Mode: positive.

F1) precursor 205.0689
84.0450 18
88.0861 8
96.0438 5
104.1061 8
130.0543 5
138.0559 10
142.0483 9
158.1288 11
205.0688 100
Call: Ion formula probably C6H14NaO6+. A better scan would help confirm this. tR 0.6 min.

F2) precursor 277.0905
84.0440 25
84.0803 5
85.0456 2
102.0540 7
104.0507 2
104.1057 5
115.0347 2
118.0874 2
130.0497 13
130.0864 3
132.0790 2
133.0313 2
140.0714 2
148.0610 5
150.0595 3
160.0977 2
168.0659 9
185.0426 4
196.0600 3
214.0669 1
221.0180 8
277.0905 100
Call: Fragments with one fitting formula: 168.0659 C8H10NO3+, 130.0864 C6H12NO2+, 130.0497 C5H8NO3+, 84.0803 C5H10N+, 84.0440 C4H6NO+. Often a marker: 84.0803 (lysine or pipecolate immonium), 84.0440 (glutamate or glutamine fragment); isomers are possible. No confident formula. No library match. tR 0.7 min.

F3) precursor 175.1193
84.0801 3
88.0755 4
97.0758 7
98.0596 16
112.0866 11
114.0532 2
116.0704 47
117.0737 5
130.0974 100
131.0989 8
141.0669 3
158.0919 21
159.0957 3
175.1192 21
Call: [M+H]+ of C6H14N4O2, probably Arginine, NC(N)=NCCCC(N)C(=O)O. Class: Carboxylic acids and derivatives. (p = 0.90). tR 0.8 min.
Possible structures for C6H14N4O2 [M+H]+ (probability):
Arginine, NC(N)=NCCCC(N)C(=O)O, p=0.90
other, p=0.10
Peak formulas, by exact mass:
88.0755: C4H10NO+
97.0758: C5H9N2+
98.0596: C5H8NO+
112.0866: C5H10N3+
116.0704: C5H10NO2+
130.0974: C5H12N3O+
158.0919: C6H12N3O2+
175.1192: precursor

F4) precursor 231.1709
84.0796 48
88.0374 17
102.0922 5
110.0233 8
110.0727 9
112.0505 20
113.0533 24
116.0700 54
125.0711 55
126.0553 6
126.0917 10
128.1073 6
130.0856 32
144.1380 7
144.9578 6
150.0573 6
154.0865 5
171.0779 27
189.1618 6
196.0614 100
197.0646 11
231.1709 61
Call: Ion formula probably C11H23N2O3+. A better scan would help confirm this. tR 0.9 min.

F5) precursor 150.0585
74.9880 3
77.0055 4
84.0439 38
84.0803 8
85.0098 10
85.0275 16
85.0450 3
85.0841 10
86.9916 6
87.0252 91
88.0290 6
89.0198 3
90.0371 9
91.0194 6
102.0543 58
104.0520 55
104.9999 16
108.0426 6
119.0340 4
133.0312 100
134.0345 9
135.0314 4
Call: Tentatively Methionine, CSCCC(N)C(=O)O (C5H11NO2S, [M+H]+). Class: Carboxylic acids and derivatives. (p = 0.62). tR 0.9 min.
Possible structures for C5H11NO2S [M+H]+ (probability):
Methionine, CSCCC(N)C(=O)O, p=0.62
other, p=0.38
Peak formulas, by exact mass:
84.0439: C4H6NO+
84.0803: C5H10N+
85.0098: C4H5S+
85.0275: C4H5O2+
90.0371: C3H8NS+
102.0543: C4H8NO2+
104.0520: C4H10NS+
104.9999: C3H5O2S+
133.0312: C5H9O2S+

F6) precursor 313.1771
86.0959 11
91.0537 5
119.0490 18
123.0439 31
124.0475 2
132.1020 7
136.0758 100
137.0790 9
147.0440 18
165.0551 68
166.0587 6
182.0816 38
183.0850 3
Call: Fragments with one fitting formula: 136.0758 C8H10NO+, 132.1020 C6H14NO2+, 91.0537 C7H7+, 86.0959 C5H12N+. Often a marker: 136.0758 (tyrosine immonium); isomers are possible. Formula candidates: C15H25N2O5+, score 0.47. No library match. tR 1.0 min.

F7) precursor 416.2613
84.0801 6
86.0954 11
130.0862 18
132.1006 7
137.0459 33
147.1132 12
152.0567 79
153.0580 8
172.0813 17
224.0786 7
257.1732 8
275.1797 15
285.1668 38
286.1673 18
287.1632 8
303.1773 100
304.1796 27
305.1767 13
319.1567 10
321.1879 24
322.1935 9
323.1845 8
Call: Fragments with one fitting formula: 130.0862 C6H12NO2+, 84.0801 C5H10N+. No confident formula. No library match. tR 1.0 min.

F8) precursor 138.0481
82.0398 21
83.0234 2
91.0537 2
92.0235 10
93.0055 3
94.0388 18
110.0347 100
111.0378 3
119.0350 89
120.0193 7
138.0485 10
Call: No confident formula. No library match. tR 1.1 min.

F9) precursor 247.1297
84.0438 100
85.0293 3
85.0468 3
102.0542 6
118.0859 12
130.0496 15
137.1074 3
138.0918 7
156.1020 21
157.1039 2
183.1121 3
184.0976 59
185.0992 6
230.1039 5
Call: Tentatively gamma-glutamylvaline, CC(C)C(NC(=O)CCC(N)C(=O)O)C(=O)O (C10H18N2O5, [M+H]+). Class: Carboxylic acids and derivatives. (p = 0.55). tR 1.4 min.
Possible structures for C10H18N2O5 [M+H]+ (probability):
gamma-glutamylvaline, CC(C)C(NC(=O)CCC(N)C(=O)O)C(=O)O, p=0.55
2-amino-5-[[(1S)-1-carboxybutyl]amino]-5-oxopentanoic acid, CCCC(NC(=O)CCC(N)C(=O)O)C(=O)O, p=0.04
H-glu-val-oh, CC(C)C(NC(=O)C(N)CCC(=O)O)C(=O)O, p=0.03
other, p=0.38
Peak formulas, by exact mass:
84.0438: C4H6NO+
102.0542: C4H8NO2+
118.0859: C5H12NO2+
130.0496: C5H8NO3+
138.0918: C8H12NO+
156.1020: C8H14NO2+
184.0976: C9H14NO3+

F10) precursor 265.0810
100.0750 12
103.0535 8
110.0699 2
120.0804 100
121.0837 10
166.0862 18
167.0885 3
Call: Fragments with one fitting formula: 120.0804 C8H10N+, 103.0535 C8H7+. Often a marker: 120.0804 (phenylalanine immonium); isomers are possible. Formula candidates: C12H13N2O5+, score 0.23. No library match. tR 1.7 min.

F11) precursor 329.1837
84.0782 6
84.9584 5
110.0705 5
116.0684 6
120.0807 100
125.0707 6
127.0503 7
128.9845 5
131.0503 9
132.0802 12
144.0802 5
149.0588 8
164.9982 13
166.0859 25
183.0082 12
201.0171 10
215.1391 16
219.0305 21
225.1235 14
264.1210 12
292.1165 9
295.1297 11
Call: Fragments with one fitting formula: 144.0802 C10H10N+, 132.0802 C9H10N+, 127.0503 C5H7N2O2+, 120.0807 C8H10N+, 110.0705 C5H8N3+. Often a marker: 120.0807 (phenylalanine immonium); isomers are possible. No confident formula. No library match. tR 1.7 min.

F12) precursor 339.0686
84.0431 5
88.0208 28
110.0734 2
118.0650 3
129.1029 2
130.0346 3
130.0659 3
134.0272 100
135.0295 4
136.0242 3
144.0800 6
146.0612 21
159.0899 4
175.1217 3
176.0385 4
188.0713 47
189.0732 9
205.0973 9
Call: Formula candidates: C14H16ClN4O2S+, score 0.48. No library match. tR 3.0 min.

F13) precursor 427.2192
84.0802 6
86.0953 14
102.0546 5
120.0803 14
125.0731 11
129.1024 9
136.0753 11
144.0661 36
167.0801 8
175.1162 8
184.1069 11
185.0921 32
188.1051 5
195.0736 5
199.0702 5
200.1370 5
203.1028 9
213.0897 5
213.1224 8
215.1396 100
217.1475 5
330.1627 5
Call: Ion formula probably C19H31N4O7+. A better scan would help confirm this. (p = 0.70). tR 3.2 min.
Peak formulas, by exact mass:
84.0802: C5H10N+
102.0546: C4H8NO2+
120.0803: C8H10N+
129.1024: C6H13N2O+
136.0753: C8H10NO+
144.0661: C6H10NO3+
185.0921: C8H13N2O3+
199.0702: C8H11N2O4+
203.1028: C8H15N2O4+
213.1224: C10H17N2O3+
215.1396: C10H19N2O3+

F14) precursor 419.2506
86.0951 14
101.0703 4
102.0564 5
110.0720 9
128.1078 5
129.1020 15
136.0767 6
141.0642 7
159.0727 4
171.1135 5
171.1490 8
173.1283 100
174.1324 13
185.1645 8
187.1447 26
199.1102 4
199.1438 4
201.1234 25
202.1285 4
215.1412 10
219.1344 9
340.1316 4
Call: Likely formula C18H34N4O7 ([M+H]+, ion C18H35N4O7+). (p = 0.88). tR 3.3 min.
Peak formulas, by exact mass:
101.0703: C4H9N2O+
110.0720: C5H8N3+
128.1078: C7H14NO+
129.1020: C6H13N2O+
171.1135: C8H15N2O2+
171.1490: C9H19N2O+
173.1283: C8H17N2O2+
185.1645: C10H21N2O+
187.1447: C9H19N2O2+
199.1438: C10H19N2O2+
201.1234: C9H17N2O3+
219.1344: C9H19N2O4+

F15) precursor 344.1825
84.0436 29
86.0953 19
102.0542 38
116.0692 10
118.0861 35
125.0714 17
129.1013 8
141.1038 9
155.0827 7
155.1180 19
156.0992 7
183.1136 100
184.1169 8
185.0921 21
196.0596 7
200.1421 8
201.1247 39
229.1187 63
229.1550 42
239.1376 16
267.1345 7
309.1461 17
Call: Likely formula C15H25N3O6 ([M+H]+, ion C15H26N3O6+). (p = 0.90). tR 3.3 min.
Peak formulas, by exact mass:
84.0436: C4H6NO+
102.0542: C4H8NO2+
118.0861: C5H12NO2+
125.0714: C6H9N2O+
129.1013: C6H13N2O+
155.1180: C8H15N2O+
183.1136: C9H15N2O2+
185.0921: C8H13N2O3+
196.0596: C9H10NO4+
229.1187: C10H17N2O4+
229.1550: C11H21N2O3+
239.1376: C12H19N2O3+
267.1345: C13H19N2O4+

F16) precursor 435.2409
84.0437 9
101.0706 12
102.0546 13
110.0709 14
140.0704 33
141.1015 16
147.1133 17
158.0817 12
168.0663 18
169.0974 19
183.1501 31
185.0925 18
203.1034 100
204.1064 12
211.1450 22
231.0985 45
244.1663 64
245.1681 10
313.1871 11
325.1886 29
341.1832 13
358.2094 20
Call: Reads as magnesium adduct ion (MgC15H38N3O8Na+). (p = 0.59). tR 3.4 min.

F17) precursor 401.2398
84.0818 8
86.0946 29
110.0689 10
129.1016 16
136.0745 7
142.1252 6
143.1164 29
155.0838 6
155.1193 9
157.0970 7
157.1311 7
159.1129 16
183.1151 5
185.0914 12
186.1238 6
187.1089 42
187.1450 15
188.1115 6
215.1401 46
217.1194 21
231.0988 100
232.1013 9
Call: Ion formula probably C18H33N4O6+. A better scan would help confirm this. tR 3.4 min.

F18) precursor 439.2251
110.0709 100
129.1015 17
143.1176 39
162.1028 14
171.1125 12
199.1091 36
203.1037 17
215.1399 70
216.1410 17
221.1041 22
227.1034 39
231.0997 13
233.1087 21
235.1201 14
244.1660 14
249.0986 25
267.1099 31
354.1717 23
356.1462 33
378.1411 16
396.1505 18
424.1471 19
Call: Fragments with one fitting formula: 110.0709 C5H8N3+. Often a marker: 110.0709 (histidine immonium); isomers are possible. No confident formula. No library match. tR 3.4 min.

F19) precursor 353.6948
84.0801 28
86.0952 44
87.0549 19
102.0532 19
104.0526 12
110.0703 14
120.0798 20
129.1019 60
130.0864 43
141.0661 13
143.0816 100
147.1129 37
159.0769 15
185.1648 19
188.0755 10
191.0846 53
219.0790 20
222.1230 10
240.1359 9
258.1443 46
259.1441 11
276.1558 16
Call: Fragments with one fitting formula: 147.1129 C6H15N2O2+, 143.0816 C6H11N2O2+, 130.0864 C6H12NO2+, 87.0549 C3H7N2O+, 84.0801 C5H10N+. Often a marker: 84.0801 (lysine or pipecolate immonium); isomers are possible. No confident formula. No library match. tR 3.4 min.

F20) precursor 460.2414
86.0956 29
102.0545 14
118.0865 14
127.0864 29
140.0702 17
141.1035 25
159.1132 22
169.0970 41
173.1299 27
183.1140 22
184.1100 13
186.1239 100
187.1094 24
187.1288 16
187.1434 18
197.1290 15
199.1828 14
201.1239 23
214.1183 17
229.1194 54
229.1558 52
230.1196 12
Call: Ion formula probably C19H34N5O8+. The call may need more than this one scan. (p = 0.70). tR 3.5 min.
Peak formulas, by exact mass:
86.0956: C5H12N+
102.0545: C4H8NO2+
118.0865: C5H12NO2+
127.0864: C6H11N2O+
140.0702: C7H10NO2+
159.1132: C7H15N2O2+
169.0970: C8H13N2O2+
186.1239: C8H16N3O2+
187.1094: C11H13N3+•
187.1434: C9H19N2O2+
197.1290: C10H17N2O2+
201.1239: C9H17N2O3+
214.1183: C9H16N3O3+
229.1194: C10H17N2O4+

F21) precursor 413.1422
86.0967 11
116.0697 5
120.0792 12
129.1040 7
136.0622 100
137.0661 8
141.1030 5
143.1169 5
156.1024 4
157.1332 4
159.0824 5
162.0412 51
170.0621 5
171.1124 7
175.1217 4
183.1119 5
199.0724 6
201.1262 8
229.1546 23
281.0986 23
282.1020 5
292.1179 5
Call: [M+H]+ of C15H20N6O8, probably N6-Threonylcarbamoyladenosine, CC(O)C(NC(=O)Nc1ncnc2c1ncn2C1OC(CO)C(O)C1O)C(=O)O. Class: Purine nucleosides. (p = 0.78). tR 3.5 min.
Possible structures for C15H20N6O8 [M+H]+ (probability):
N6-Threonylcarbamoyladenosine, CC(O)C(NC(=O)Nc1ncnc2c1ncn2C1OC(CO)C(O)C1O)C(=O)O, p=0.78
CC(O)C(N)C(=O)OC(=O)Nc1ncnc2c1ncn2C1OC(CO)C(O)C1O, p=0.03
other, p=0.19
Peak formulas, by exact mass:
86.0967: C5H12N+
116.0697: C5H10NO2+
136.0622: C5H6N5+ protonated adenine
141.1030: C7H13N2O+
143.1169: C7H15N2O+
156.1024: C8H14NO2+
157.1332: C8H17N2O+
162.0412: C6H4N5O+
171.1124: C8H15N2O2+
183.1119: C9H15N2O2+
199.0724: C9H7N6+
281.0986: C10H13N6O4+

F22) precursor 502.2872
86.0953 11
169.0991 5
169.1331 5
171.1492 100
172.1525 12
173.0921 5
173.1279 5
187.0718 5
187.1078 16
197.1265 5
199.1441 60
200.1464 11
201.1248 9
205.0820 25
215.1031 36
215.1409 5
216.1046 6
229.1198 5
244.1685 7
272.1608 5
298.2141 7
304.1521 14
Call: Ion formula probably C22H40N5O8+. This ion alone may not settle the call. (p = 0.71). tR 3.5 min.
Peak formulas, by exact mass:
169.1331: C9H17N2O+
171.1492: C9H19N2O+
173.0921: C7H13N2O3+
173.1279: C8H17N2O2+
187.0718: C7H11N2O4+
187.1078: C8H15N2O3+
199.1441: C10H19N2O2+
205.0820: C7H13N2O5+
215.1031: C9H15N2O4+
244.1685: C16H22NO+
272.1608: C12H22N3O4+

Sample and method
Species: Kyphosus hawaiiensis
MS platform: maXis
Study design: Untargeted metabolomics of gut sections from Kyphosus fish fed monodiets of seaweeds (Sargassum, Gracilaria or a mixture) in captivity, compared with wild-caught fish. The design compares diets and gut sections.
Preparation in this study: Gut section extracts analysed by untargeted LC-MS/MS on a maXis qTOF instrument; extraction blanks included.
Sample: setting: farmed; treatment: mixed Sargassum and Gracilaria diet; material: gut (foregut or midgut)
Dataset: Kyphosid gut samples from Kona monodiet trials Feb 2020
Keywords: fish, seaweed, digestion, metabolomics
